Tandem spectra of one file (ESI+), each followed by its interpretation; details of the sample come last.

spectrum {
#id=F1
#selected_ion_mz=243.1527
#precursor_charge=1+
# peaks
[58.066,75](C3H8N+) [97.065,5](C6H9O+) [123.117,100](C9H15+) [124.121,5] [167.107,6]
[170.064,34](C8H12NOS+ loss of C4H11N) [199.042,11] [225.004,6] [226.126,37](C12H20NOS+ loss of NH3) [243.153,38](C12H23N2OS+ (precursor))
}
Ion C12H23N2OS+, likely [M+H]+ of C12H22N2OS; structure open. (p = 0.88). Observed at 7.9 min.

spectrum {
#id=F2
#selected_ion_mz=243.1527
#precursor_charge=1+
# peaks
[58.066,77](C3H8N+) [81.071,5](C6H9+) [97.066,6](C6H9O+) [123.117,100](C9H15+) [124.120,6]
[167.107,5] [170.064,32](C8H12NOS+ loss of C4H11N) [199.042,8] [226.126,40](C12H20NOS+ loss of NH3) [243.153,40](C12H23N2OS+ (precursor))
}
Ion C12H23N2OS+, likely [M+H]+ of C12H22N2OS; structure open. (p = 0.88). Observed at 7.9 min.

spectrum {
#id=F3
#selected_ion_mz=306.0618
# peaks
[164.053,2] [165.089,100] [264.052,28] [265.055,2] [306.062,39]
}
Tentative formulas, best first: C12H12ClF3N3O+, score 0.24. Neutral losses: C2H2O to 264.052. Observed at 8.0 min.

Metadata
Source given for the study: environmental samples
This injection: method: hydroxyl derivatization
Study: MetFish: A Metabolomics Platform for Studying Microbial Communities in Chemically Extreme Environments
